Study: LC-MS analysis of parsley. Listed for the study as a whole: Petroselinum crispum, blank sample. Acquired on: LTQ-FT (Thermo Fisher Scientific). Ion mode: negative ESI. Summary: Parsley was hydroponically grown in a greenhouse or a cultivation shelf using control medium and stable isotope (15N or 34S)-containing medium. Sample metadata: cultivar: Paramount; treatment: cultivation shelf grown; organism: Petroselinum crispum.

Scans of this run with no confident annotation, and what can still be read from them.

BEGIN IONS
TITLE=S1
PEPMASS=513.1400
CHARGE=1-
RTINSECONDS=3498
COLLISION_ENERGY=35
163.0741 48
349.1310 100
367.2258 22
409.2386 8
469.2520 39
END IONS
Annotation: Ion formula C26H25O11-; adduct and structure open. A better scan would help confirm this. Much of the strong signal is not assigned to this ion.

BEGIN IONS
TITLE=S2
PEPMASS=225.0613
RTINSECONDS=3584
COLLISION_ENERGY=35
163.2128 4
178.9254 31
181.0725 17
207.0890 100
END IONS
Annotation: Best ion formula, uncertain: C7H13O8-. Much of the strong signal is not assigned to this ion.

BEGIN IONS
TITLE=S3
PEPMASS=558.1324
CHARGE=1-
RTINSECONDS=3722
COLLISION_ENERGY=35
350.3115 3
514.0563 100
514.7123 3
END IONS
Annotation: Best ion formula, uncertain: C27H25O13-. The selected precursor is its M+1 isotope peak.

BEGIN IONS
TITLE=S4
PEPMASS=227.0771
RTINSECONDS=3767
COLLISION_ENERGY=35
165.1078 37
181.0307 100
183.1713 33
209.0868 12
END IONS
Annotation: Best ion formula, uncertain: C7H15O8-. This ion alone may not settle the call. Much of the strong signal is not assigned to this ion.

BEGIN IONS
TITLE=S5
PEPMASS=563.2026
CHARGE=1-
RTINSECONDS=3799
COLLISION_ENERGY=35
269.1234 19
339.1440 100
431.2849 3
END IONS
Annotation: Tentative formulas, best first: C30H31N2O9- (score 0.22, explains 83%).

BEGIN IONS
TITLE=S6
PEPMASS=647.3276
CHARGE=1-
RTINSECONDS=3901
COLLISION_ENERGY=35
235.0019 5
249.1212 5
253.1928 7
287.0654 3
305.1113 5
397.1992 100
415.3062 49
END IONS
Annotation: Tentative formulas, best first: C25H52N4O13P- (score 0.53, explains 96%). Assuming C25H52N4O13P-: fragment formulas: 397.1992 C17H34O8P-, 249.1212 C8H17N4O5-.

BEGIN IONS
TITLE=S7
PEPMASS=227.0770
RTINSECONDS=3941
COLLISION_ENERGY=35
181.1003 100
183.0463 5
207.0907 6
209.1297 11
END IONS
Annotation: Best ion formula, uncertain: C7H15O8-. A better scan would help confirm this. Much of the strong signal is not assigned to this ion. The spectrum may be mixed.

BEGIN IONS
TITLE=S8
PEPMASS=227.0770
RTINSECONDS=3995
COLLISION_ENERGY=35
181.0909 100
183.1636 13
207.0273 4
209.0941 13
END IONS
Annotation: Ion formula C7H15O8-; adduct and structure open. This ion alone may not settle the call. Much of the strong signal is not assigned to this ion. The spectrum may be mixed.

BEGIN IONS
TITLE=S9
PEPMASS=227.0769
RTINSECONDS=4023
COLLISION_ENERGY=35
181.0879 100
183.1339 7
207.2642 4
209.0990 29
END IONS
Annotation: Best ion formula, uncertain: C7H15O8-. This ion alone may not settle the call. Much of the strong signal is not assigned to this ion.

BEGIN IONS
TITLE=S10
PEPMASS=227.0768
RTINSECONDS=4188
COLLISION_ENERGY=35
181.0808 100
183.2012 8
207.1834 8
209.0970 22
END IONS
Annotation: Ion formula C7H15O8-; adduct and structure open. This ion alone may not settle the call. Much of the strong signal is not assigned to this ion.

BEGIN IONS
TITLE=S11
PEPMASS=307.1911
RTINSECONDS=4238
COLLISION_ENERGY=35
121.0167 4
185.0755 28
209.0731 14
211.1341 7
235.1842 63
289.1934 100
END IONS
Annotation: Best ion formula, uncertain: C18H27O4-. Much of the strong signal is not assigned to this ion.

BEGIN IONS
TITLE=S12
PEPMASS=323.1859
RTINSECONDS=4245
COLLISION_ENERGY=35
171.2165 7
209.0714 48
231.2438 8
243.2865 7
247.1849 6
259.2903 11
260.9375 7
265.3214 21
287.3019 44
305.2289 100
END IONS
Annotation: Best ion formula, uncertain: C18H27O5-. Much of the strong signal is not assigned to this ion.

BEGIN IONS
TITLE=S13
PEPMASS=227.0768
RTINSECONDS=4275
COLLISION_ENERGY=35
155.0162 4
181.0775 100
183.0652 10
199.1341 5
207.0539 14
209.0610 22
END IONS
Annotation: Best ion formula, uncertain: C7H15O8-. Much of the strong signal is not assigned to this ion.

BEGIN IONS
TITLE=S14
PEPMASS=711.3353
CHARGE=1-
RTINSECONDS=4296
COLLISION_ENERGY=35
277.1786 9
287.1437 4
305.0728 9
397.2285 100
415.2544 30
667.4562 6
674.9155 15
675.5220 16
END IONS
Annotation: Not annotated.

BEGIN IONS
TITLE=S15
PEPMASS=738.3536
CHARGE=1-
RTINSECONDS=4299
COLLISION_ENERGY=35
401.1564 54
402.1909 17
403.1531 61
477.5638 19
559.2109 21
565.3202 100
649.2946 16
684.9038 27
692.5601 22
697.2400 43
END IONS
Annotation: Tentative formulas, best first: C37H58NO10P2- (score 0.31, explains 49%).

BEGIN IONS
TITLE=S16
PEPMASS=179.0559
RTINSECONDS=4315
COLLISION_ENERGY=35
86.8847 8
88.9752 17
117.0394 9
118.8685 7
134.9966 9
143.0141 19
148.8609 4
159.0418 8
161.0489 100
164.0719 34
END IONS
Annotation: Likely formula C6H12O6 ([M-H]-, ion C6H11O6-).

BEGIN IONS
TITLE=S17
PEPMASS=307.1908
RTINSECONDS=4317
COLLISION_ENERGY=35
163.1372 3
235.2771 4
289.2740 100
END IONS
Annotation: Best ion formula, uncertain: C18H27O4-. Much of the strong signal is not assigned to this ion.

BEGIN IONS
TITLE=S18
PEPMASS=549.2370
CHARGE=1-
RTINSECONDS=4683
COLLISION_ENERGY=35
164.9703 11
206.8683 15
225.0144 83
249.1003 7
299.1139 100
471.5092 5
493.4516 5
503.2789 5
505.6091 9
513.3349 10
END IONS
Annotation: Tentative formulas, best first: C27H38N2O8P- (score 0.10, explains 50%).

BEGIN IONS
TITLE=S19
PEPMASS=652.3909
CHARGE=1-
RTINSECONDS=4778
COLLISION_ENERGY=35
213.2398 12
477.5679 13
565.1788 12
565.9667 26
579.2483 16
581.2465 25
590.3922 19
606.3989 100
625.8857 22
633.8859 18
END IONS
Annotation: Tentative formulas, best first: C31H58NO13- (score 0.11, explains 26%).

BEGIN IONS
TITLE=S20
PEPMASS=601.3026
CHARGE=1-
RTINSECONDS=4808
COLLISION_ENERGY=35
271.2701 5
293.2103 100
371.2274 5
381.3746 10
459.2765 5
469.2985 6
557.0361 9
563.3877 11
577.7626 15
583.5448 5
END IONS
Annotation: Best ion formula, uncertain: C33H45O10-.

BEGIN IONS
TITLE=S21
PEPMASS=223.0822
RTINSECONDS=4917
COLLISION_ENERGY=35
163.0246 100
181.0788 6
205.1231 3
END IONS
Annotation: Best ion formula, uncertain: C8H15O7-. Estimated probability 0.82.
Annotated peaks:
163.0246 C5H7O6- loss of C3H8O

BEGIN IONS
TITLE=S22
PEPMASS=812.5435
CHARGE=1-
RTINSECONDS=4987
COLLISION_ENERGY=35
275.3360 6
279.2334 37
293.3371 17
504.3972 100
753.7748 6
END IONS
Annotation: Likely formula C43H78NO8P ([M+HCOO]-, ion C44H79NO10P-). Estimated probability 0.74.
Annotated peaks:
279.2334 C18H31O2-

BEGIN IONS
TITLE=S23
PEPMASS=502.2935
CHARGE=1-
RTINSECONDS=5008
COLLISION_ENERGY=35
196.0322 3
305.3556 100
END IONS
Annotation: Best ion formula, uncertain: C25H45NO7P-. Much of the strong signal is not assigned to this ion.

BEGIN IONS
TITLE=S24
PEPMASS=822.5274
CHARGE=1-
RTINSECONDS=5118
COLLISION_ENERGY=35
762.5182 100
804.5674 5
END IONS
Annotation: Best ion formula, uncertain: C45H77NO10P-.

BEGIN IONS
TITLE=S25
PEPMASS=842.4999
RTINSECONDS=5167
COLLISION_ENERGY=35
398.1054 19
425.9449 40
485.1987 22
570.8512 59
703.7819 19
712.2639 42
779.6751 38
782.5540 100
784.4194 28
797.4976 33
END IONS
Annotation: Best ion formula, uncertain: C44H73O15-. The selected precursor is its M+1 isotope peak. The spectrum may be mixed.

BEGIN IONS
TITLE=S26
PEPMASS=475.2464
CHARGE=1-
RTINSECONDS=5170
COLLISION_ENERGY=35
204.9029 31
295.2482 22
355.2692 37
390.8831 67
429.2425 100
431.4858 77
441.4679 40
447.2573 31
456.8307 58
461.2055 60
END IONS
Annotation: Best ion formula, uncertain: C23H40O8P-. Much of the strong signal is not assigned to this ion.

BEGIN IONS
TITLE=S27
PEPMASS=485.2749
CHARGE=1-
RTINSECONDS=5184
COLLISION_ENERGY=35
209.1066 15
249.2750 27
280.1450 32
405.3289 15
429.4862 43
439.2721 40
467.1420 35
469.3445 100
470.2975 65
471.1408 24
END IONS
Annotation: Best ion formula, uncertain: C25H41O9-. Much of the strong signal is not assigned to this ion.

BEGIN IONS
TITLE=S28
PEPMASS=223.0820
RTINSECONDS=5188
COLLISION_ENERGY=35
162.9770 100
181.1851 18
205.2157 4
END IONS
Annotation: Best ion formula, uncertain: C8H15O7-. Much of the strong signal is not assigned to this ion.

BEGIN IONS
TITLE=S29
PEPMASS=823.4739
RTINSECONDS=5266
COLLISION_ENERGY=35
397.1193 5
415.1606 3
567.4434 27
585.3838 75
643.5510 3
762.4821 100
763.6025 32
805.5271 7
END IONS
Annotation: [M+CF3COO]- of C40H71O8P; probably CCCCCC=CCC=CCCCCCCCC(=O)OCC(COP(=O)(O)OC)OC(=O)CCCCCCCC=CCC=CCCCCC or a near isomer. Likely class: Glycerophospholipids. This ion alone may not settle the call. Estimated probability 0.87.
Annotated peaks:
762.4821 C41H70F3O7P-•

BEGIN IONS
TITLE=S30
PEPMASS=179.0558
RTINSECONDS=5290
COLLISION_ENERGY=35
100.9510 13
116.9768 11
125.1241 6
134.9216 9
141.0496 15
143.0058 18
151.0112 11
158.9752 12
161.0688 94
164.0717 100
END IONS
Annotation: Best ion formula, uncertain: C6H11O6-. A better scan would help confirm this. Much of the strong signal is not assigned to this ion.

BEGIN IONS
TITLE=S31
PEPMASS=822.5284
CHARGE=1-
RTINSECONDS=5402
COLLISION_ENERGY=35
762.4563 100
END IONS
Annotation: Best ion formula, uncertain: C43H78NNaO10P-. This ion alone may not settle the call. Much of the strong signal is not assigned to this ion.

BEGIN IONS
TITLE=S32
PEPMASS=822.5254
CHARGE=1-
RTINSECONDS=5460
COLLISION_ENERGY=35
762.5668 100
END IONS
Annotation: Best ion formula, uncertain: C43H78NNaO10P-. This ion alone may not settle the call. Much of the strong signal is not assigned to this ion.

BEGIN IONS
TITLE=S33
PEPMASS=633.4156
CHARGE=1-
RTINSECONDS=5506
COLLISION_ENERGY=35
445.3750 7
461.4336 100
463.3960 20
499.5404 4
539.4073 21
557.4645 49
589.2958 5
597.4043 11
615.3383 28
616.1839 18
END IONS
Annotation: Tentative formulas, best first: C32H63N2O6P2- (score 0.08, explains 60%).

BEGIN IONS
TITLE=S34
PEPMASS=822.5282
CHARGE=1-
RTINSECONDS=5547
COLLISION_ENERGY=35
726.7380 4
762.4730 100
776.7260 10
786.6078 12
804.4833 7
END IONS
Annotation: Best ion formula, uncertain: C43H78NNaO10P-. This ion alone may not settle the call.
